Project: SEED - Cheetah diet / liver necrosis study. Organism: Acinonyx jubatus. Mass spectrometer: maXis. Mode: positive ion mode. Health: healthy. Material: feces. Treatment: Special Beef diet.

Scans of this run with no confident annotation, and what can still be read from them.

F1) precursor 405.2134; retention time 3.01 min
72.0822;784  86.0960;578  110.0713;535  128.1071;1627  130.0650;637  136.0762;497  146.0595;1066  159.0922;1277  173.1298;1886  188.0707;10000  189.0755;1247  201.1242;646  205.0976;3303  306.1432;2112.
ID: [M+H]+ of C20H28N4O5; probably CC(C)C(N)C(=O)NC(C(=O)NC(Cc1c[nH]c2ccccc12)C(=O)O)C(C)O or a near isomer. Likely class: Polypeptides. Confidence 0.72.
Ranked candidates for C20H28N4O5 [M+H]+: 72% CC(C)C(N)C(=O)NC(C(=O)NC(Cc1c[nH]c2ccccc12)C(=O)O)C(C)O | 28% none of these

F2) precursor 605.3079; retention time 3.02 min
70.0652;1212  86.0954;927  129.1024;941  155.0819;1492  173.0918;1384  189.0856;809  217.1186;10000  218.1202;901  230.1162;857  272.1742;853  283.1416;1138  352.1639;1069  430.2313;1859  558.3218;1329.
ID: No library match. No confident formula. By mass alone: 173.0918 C7H13N2O3+, 155.0819 C7H11N2O2+, 129.1024 C6H13N2O+, 70.0652 C4H8N+.

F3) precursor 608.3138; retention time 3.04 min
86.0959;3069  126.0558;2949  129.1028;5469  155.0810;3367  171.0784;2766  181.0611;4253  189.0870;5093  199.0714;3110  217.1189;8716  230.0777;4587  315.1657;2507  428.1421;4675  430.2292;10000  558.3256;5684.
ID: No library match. No confident formula. By mass alone: 129.1028 C6H13N2O+, 86.0959 C5H12N+. Possible markers: 86.0959 (leucine or isoleucine immonium).

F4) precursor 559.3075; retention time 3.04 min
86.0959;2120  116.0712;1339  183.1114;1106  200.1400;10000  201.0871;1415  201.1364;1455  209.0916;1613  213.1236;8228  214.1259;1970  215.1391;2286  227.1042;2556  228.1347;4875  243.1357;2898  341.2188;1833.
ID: Likely formula C24H42N6O9 ([M+H]+, ion C24H43N6O9+). Confidence 0.89.

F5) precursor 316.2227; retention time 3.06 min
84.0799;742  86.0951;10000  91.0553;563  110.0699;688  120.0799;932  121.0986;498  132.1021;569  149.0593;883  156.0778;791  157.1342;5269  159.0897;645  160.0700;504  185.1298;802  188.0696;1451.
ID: Best ion formula, uncertain: C15H30N3O4+. This scan alone may not settle the call.

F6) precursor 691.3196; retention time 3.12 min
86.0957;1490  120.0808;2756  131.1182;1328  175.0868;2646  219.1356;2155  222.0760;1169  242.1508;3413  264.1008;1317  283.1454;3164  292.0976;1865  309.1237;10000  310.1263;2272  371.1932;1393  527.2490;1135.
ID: Best ion formula, uncertain: C33H47N4O12+. This scan alone may not settle the call. Confidence 0.69.

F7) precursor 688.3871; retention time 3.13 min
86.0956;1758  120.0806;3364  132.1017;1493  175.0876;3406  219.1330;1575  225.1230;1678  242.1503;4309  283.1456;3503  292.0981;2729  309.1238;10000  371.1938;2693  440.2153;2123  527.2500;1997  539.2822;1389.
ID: Fragments: 309.1238 C18H17N2O3+, 242.1503 C11H20N3O3+, 225.1230 C11H17N2O3+, 175.0876 C10H11N2O+, 120.0806 C8H10N+, 86.0956 C5H12N+. Best ion formula, uncertain: C30H54N7O11+. Confidence 0.53.

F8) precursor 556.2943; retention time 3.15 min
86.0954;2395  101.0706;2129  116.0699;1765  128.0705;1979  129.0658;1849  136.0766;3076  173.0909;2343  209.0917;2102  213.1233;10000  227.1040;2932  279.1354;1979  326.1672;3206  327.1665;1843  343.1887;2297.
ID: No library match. No confident formula. By mass alone: 129.0658 C5H9N2O2+, 128.0705 C6H10NO2+, 116.0699 C5H10NO2+, 101.0706 C4H9N2O+.

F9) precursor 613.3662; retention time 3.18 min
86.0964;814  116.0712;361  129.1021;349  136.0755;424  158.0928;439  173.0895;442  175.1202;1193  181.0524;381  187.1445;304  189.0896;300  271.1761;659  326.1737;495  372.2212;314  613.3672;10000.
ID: Likely formula C27H48N8O8 ([M+H]+, ion C27H49N8O8+). Likely class: Polypeptides. This scan alone may not settle the call. Confidence 0.84.

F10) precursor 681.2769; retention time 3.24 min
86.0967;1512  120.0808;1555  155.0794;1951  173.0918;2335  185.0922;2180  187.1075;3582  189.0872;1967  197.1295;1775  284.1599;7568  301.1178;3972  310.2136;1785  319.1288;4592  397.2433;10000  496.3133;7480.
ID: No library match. No confident formula. By mass alone: 173.0918 C7H13N2O3+, 120.0808 C8H10N+, 86.0967 C5H12N+. Possible markers: 120.0808 (phenylalanine immonium), 86.0967 (leucine or isoleucine immonium).

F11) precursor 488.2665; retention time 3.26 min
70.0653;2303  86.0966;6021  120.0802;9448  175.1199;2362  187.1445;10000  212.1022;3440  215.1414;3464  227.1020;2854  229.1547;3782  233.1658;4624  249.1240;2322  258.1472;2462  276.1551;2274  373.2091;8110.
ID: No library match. No confident formula. By mass alone: 120.0802 C8H10N+, 86.0966 C5H12N+, 70.0653 C4H8N+. Possible markers: 120.0802 (phenylalanine immonium), 86.0966 (leucine or isoleucine immonium), 70.0653 (proline immonium).

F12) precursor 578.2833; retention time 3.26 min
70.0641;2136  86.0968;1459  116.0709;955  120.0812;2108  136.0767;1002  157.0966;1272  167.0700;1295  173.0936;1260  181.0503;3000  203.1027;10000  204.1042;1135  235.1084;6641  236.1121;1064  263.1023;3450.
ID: Likely formula C27H39N5O9 ([M+H]+, ion C27H40N5O9+). Likely class: Polypeptides. Confidence 0.86.

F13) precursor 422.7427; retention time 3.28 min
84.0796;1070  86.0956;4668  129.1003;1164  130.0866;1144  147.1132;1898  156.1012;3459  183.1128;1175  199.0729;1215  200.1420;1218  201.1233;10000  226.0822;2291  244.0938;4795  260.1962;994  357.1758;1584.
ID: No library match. No confident formula. By mass alone: 147.1132 C6H15N2O2+, 130.0866 C6H12NO2+.

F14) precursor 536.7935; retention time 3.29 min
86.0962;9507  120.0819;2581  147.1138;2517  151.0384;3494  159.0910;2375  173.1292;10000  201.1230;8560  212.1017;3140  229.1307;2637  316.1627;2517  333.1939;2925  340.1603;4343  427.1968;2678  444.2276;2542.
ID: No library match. No confident formula. By mass alone: 159.0910 C10H11N2+, 86.0962 C5H12N+. Possible markers: 159.0910 (tryptophan immonium), 86.0962 (leucine or isoleucine immonium).

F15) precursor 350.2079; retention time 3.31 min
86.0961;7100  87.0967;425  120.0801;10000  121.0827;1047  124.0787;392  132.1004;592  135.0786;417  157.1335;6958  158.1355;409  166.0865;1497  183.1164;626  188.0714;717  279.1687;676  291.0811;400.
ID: Main product ions: 157.1335 C8H17N2O+, 120.0801 C8H10N+, 86.0961 C5H12N+. [M+H]+ of C18H27N3O4; a weak lead is Ile-Ala-Phe, CCC(C)C(N)C(=O)NC(C)C(=O)NC(Cc1ccccc1)C(=O)O or something close to it. Likely class: Polypeptides. Confidence 0.68.
Ranked candidates for C18H27N3O4 [M+H]+: 68% Ile-Ala-Phe, CCC(C)C(N)C(=O)NC(C)C(=O)NC(Cc1ccccc1)C(=O)O | 6% Leu-Ala-Phe, CC(C)CC(N)C(=O)NC(C)C(=O)NC(Cc1ccccc1)C(=O)O | 26% none of these

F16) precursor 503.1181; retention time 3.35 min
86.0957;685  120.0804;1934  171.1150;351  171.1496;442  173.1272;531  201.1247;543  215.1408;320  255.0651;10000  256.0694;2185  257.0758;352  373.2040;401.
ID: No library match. No confident formula. By mass alone: 120.0804 C8H10N+, 86.0957 C5H12N+. Possible markers: 120.0804 (phenylalanine immonium).

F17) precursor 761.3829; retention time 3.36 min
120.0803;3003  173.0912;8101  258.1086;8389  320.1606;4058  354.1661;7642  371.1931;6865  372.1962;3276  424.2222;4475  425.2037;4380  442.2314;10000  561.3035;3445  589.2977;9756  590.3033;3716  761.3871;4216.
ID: Peaks explained: 589.2977 C28H41N6O8+, 424.2222 C24H30N3O4+, 173.0912 C7H13N2O3+. Likely formula C35H52N8O11 ([M+H]+, ion C35H53N8O11+). Confidence 0.83.

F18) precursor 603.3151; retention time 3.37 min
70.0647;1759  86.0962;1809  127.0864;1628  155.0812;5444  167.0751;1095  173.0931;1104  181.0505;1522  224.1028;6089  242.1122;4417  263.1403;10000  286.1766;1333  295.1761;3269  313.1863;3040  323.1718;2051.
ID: Likely formula C29H42N6O8 ([M+H]+, ion C29H43N6O8+). Likely class: Polypeptides. Confidence 0.90.
Ranked candidates for C29H42N6O8 [M+H]+: 18% CC(C)C(NC(=O)C(CO)NC(=O)C1CCCN1C(=O)CN)C(=O)N1CCCC1C(=O)NC(Cc1ccccc1)C(=O)O (in silico) | 82% none of these

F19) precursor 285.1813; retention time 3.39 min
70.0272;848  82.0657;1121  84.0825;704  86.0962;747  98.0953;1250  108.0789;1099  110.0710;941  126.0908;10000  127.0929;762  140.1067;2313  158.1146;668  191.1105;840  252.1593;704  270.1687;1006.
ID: Peaks explained: 140.1067 C8H14NO+, 126.0908 C7H12NO+, 86.0962 C5H12N+, 82.0657 C5H8N+. Likely formula C14H24N2O4 ([M+H]+, ion C14H25N2O4+). Likely class: Carboxylic acids and derivatives. Confidence 0.79.

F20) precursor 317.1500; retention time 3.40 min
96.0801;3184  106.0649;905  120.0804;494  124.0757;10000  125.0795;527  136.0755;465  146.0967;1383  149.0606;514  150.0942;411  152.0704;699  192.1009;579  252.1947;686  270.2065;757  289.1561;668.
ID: Likely formula C17H20N2O4 ([M+H]+, ion C17H21N2O4+). Likely class: Carboxylic acids and derivatives. Confidence 0.89.

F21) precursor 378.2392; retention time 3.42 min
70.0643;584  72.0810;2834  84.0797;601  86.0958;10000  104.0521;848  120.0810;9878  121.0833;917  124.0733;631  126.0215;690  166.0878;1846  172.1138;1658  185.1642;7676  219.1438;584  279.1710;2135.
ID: [M+H]+ of C20H31N3O4; a weak lead is Val-Ile-Phe, CCC(C)C(NC(=O)C(N)C(C)C)C(=O)NC(Cc1ccccc1)C(=O)O or something close to it. Likely class: Polypeptides. Confidence 0.52.
Ranked candidates for C20H31N3O4 [M+H]+: 19% Val-Leu-Phe, CC(C)CC(NC(=O)C(N)C(C)C)C(=O)NC(Cc1ccccc1)C(=O)O | 8% Val-Ile-Phe, CCC(C)C(NC(=O)C(N)C(C)C)C(=O)NC(Cc1ccccc1)C(=O)O | 73% none of these

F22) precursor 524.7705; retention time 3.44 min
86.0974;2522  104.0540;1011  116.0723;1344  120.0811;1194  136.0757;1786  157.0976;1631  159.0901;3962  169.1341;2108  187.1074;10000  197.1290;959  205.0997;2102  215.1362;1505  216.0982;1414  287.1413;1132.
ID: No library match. No confident formula. By mass alone: 169.1341 C9H17N2O+, 157.0976 C7H13N2O2+, 136.0757 C8H10NO+, 120.0811 C8H10N+. Possible markers: 136.0757 (tyrosine immonium).

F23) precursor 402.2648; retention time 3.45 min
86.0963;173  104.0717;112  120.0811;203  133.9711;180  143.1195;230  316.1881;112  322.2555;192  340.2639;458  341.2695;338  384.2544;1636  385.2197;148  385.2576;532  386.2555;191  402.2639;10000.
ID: Best ion formula, uncertain: C24H36NO4+. This scan alone may not settle the call. Confidence 0.80.
Ranked candidates for C24H35NO4 [M+H]+: 16% Aspochalasin D, CC1=CC2C=C(C)C(C)C3C(CC(C)C)N=C(O)C23C(=O)C=CC(O)C(O)CC1 | 8% Aspochalasin P, CC1=CC2C=C(C)C(C)C3C(CC(C)C)NC(=O)C23C(=O)CCC(=O)C(O)CC1 | 7% Aspochalasin S, CC1=CC2C=C(C)C(C)C3C(CC(C)C)NC(=O)C23C(=O)CC(O)C(=O)CCC1 | 69% none of these

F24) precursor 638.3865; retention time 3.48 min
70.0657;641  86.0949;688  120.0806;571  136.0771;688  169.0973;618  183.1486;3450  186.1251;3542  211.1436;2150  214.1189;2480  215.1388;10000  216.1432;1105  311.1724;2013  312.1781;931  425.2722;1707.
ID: Likely formula C30H51N7O8 ([M+H]+, ion C30H52N7O8+). Likely class: Polypeptides. Confidence 0.89.

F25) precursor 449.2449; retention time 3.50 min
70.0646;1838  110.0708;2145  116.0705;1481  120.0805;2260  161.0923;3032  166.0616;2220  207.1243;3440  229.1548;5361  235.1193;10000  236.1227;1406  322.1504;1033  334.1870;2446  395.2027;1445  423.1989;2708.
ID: Probably not a sample metabolite as such: magnesium adduct ion, MgC17H37N4O8+. Confidence 0.81.

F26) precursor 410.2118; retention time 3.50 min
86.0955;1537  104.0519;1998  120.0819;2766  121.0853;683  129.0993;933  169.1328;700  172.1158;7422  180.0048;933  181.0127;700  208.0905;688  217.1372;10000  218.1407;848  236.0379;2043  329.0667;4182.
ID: Fragments: 236.0379 C11H10NO3S+, 217.1372 C10H21N2OS+, 172.1158 C9H18NS+, 104.0519 C4H10NS+. [M+H]+ of C20H31N3O4S; a weak lead is Met-Leu-Phe acetate salt, CSCCC(N)C(=O)NC(CC(C)C)C(=O)NC(Cc1ccccc1)C(=O)O or something close to it. Confidence 0.52.
Ranked candidates for C20H31N3O4S [M+H]+: 20% Met-Leu-Phe acetate salt, CSCCC(N)C(=O)NC(CC(C)C)C(=O)NC(Cc1ccccc1)C(=O)O | 8% Met-Ile-Phe, CCC(C)C(NC(=O)C(N)CCSC)C(=O)NC(Cc1ccccc1)C(=O)O | 72% none of these

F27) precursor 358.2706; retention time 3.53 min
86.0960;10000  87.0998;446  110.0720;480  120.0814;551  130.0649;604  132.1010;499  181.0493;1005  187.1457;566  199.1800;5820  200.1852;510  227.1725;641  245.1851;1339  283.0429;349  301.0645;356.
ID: Fragments: 245.1851 C12H25N2O3+, 199.1800 C11H23N2O+, 86.0960 C5H12N+. Likely formula C18H35N3O4 ([M+H]+, ion C18H36N3O4+). Confidence 0.96.
Ranked candidates for C18H35N3O4 [M+H]+: 15% Leu-leu-leu, CC(C)CC(N)C(=O)NC(CC(C)C)C(=O)NC(CC(C)C)C(=O)O | 4% Ile-Ile-Ile, CCC(C)C(N)C(=O)NC(C(=O)NC(C(=O)O)C(C)CC)C(C)CC | 81% none of these

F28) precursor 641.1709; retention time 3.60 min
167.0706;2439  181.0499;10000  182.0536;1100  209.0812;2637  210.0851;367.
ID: Best ion formula, uncertain: C28H33O17+. Confidence 0.67.

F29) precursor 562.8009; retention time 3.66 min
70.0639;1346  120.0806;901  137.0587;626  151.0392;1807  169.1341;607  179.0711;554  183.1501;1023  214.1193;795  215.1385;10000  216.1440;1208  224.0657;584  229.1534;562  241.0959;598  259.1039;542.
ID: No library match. No confident formula. By mass alone: 169.1341 C9H17N2O+, 120.0806 C8H10N+.
